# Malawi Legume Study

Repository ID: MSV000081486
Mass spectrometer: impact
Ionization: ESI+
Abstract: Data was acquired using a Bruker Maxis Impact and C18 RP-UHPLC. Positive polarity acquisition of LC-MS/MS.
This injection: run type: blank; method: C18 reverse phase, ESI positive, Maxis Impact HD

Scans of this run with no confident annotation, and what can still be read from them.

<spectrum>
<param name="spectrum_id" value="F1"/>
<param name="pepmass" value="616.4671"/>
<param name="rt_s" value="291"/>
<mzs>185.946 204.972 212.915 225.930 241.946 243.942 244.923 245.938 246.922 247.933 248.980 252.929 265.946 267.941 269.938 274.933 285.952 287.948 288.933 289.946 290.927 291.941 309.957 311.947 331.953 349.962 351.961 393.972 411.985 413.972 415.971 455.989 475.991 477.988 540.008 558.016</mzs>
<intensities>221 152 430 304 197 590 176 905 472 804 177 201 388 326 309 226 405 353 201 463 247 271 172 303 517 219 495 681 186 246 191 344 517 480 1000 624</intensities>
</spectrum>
Best ion formula, uncertain: C30H66NO11+. A better scan would help confirm this. Much of the strong signal is not assigned to this ion.

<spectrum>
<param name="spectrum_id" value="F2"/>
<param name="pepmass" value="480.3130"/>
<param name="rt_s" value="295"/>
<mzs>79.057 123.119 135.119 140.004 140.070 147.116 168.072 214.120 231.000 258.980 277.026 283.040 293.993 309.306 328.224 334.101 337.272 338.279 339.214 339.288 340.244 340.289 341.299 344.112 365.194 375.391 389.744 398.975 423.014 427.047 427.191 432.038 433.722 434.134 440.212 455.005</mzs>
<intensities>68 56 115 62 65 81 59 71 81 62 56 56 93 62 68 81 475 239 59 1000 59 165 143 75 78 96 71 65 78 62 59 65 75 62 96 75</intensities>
<ann>"" "" "" "" "C7H10NO2+" "C11H15+" "" "C7H21NO4P+" "" "" "" "" "" "" "C14H35NO5P+" "" "C21H37O3+" "" "" "C21H39O3+" "" "" "" "" "" "" "" "" "" "" "" "" "" "" "" ""</ann>
</spectrum>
Best ion formula, uncertain: C23H47NO7P+. A better scan would help confirm this.

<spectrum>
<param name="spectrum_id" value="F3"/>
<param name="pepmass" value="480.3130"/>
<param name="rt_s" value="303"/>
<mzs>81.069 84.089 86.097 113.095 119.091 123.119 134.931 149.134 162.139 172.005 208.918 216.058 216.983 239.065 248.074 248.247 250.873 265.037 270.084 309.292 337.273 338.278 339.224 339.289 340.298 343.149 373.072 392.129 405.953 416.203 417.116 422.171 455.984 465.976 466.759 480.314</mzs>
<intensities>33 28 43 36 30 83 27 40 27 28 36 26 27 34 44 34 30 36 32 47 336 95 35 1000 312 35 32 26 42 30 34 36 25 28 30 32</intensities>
<ann>"" "" "C5H12N+" "" "" "" "" "C11H17+" "" "" "" "" "" "" "" "" "" "" "" "" "C21H37O3+" "" "" "C21H39O3+" "" "" "" "" "" "" "" "" "" "" "" "precursor"</ann>
</spectrum>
Best ion formula, uncertain: C23H47NO7P+. Likely class: Glycerophospholipids. A better scan would help confirm this.

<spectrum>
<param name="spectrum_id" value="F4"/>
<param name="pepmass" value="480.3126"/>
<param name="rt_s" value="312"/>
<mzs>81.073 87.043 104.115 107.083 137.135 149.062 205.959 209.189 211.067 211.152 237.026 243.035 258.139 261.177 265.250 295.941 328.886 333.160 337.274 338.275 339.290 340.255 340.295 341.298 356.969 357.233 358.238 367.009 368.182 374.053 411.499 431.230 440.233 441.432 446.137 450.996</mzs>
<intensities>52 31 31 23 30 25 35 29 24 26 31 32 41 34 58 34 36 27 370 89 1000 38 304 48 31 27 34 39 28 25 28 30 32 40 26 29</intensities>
<ann>"" "" "" "" "" "" "" "" "" "" "" "" "" "" "" "" "" "" "C21H37O3+" "" "C21H39O3+" "" "" "" "" "" "" "" "" "" "" "" "" "" "" ""</ann>
</spectrum>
Best ion formula, uncertain: C23H47NO7P+.

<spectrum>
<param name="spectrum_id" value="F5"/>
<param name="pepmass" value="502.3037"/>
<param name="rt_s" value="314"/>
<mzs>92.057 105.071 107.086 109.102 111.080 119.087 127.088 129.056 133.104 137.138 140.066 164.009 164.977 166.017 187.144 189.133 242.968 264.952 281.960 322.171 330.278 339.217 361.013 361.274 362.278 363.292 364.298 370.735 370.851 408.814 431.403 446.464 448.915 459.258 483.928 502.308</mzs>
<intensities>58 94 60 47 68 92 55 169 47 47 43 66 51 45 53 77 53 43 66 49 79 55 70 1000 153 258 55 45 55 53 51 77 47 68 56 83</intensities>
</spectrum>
By mass alone: 127.088 C6H11N2O+, 119.087 C9H11+, 107.086 C8H11+, 105.071 C8H9+.

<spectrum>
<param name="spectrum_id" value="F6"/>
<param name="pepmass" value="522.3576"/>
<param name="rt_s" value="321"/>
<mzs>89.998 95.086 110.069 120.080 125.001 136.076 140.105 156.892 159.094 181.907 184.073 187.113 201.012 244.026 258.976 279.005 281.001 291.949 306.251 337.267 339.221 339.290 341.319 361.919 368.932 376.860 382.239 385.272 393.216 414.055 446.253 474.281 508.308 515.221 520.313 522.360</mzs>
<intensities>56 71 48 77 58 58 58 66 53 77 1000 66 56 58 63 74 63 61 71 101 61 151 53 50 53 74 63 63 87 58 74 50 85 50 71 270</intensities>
<ann>"" "C7H11+" "" "C8H10N+" "" "C8H10NO+" "" "" "" "" "C5H15NO4P+" "C13H15O+" "" "" "" "" "" "" "" "" "" "C21H39O3+" "C25H41+" "" "" "" "C17H37NO6P+" "" "" "" "" "" "" "" "" "precursor"</ann>
</spectrum>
Best ion formula, uncertain: C26H53NO7P+.

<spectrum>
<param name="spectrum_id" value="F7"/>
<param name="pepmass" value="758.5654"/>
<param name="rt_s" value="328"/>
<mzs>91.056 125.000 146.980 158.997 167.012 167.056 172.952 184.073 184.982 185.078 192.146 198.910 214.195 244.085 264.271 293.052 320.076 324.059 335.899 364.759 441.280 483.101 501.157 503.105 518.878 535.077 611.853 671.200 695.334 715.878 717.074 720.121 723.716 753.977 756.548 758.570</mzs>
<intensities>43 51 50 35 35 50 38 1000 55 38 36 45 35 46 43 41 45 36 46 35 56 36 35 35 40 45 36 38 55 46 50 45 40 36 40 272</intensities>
<ann>"" "C2H6O4P+" "" "" "" "" "" "C5H15NO4P+" "" "" "" "" "" "" "" "" "" "" "" "" "C24H42O5P+" "" "" "" "" "" "" "" "" "" "" "" "" "" "" "precursor"</ann>
</spectrum>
Probably PC 34:2, C42H80NO8P, as [M+H]+.

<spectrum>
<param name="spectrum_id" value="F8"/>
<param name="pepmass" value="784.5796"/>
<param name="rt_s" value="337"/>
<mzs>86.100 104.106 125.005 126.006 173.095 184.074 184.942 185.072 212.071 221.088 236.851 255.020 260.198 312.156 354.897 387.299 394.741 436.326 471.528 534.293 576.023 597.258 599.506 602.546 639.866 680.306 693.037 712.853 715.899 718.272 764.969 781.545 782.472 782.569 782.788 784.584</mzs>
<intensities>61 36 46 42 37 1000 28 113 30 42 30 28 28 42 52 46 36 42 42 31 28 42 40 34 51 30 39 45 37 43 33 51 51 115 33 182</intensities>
<ann>"" "" "" "" "" "C5H15NO4P+" "" "" "" "" "" "" "" "C12H27NO6P+" "" "" "" "" "" "" "" "" "" "" "" "" "" "" "" "" "" "" "" "" "" "precursor"</ann>
</spectrum>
Probably PC 36:3, C44H82NO8P, as [M+H]+.

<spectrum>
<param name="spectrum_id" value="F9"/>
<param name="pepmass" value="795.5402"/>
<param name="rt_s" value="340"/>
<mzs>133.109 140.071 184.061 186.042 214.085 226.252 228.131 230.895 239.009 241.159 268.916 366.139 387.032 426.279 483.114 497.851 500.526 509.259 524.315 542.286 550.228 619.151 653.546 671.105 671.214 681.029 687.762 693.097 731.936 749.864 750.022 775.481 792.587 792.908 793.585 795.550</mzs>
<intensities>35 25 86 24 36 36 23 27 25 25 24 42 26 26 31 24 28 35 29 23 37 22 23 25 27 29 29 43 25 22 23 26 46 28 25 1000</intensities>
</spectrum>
Best ion formula, uncertain: C39H80NaO14+. This ion alone may not settle the call.

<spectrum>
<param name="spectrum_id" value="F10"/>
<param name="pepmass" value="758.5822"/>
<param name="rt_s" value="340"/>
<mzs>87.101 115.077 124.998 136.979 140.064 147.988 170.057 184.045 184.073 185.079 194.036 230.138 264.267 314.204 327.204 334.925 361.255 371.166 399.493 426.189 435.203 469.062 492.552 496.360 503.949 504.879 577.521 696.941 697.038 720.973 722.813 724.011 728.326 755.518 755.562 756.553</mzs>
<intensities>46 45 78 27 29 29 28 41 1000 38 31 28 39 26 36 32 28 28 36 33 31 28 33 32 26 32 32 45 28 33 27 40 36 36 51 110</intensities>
<ann>"" "C6H11O2+" "C4HN2O3+" "" "" "" "" "" "" "" "" "" "" "" "" "" "" "" "" "" "" "" "" "" "" "" "" "" "" "" "" "" "" "" "" ""</ann>
</spectrum>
Tentatively the lipid SM 36:4;O3 (C41H77N2O7P, [M+NH4]+).

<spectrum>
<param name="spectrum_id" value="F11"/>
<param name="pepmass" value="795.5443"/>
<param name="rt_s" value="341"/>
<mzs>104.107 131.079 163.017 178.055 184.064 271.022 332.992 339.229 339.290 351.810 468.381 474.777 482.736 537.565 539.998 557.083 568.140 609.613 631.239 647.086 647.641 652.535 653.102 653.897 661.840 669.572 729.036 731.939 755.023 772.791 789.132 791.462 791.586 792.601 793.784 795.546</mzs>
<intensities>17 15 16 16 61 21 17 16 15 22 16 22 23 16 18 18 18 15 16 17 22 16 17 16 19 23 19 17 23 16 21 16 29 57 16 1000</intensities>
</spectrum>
Best ion formula, uncertain: C39H80NaO14+. This ion alone may not settle the call.

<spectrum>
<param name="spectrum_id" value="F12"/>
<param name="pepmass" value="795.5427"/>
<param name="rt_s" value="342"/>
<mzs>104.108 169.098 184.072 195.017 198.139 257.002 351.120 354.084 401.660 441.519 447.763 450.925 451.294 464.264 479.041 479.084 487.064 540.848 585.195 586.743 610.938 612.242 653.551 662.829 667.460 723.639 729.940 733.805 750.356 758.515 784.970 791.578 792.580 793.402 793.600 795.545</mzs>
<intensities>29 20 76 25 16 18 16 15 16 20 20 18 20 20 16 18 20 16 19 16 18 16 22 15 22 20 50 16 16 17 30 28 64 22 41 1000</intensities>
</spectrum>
By mass alone: 104.108 C5H14NO+.

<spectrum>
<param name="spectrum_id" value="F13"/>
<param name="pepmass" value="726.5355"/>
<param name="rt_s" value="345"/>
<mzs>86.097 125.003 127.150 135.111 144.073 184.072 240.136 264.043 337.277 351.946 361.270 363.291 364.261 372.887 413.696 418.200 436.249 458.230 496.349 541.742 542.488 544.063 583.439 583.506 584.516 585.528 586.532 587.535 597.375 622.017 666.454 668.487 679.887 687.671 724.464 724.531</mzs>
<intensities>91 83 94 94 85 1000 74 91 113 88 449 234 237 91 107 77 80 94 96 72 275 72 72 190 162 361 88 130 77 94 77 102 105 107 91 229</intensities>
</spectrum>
By mass alone: 86.097 C5H12N+.

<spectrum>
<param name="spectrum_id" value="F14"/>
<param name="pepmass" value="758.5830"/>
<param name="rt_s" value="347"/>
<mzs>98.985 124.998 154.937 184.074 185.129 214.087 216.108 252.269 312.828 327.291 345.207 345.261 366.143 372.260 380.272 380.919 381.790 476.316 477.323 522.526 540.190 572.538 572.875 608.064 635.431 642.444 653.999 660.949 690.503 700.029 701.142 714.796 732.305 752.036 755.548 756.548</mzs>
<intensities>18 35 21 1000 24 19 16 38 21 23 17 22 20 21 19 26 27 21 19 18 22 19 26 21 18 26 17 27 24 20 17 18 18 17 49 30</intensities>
<ann>"" "" "" "C5H15NO4P+" "" "" "" "" "" "" "" "" "" "" "" "" "" "" "" "" "" "" "" "" "" "" "" "" "" "" "" "" "" "" "" ""</ann>
</spectrum>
Tentatively the lipid SM 36:4;O3 (C41H77N2O7P, [M+NH4]+).

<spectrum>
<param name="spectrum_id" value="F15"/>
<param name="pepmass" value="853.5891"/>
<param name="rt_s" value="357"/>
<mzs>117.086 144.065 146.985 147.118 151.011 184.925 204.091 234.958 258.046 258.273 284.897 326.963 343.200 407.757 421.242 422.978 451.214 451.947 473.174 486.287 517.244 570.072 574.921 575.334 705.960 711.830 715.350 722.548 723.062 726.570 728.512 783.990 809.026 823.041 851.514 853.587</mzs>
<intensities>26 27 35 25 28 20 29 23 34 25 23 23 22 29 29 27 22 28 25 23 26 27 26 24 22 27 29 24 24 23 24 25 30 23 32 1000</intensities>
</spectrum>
The ion is C42H86NaO15+. This ion alone may not settle the call.
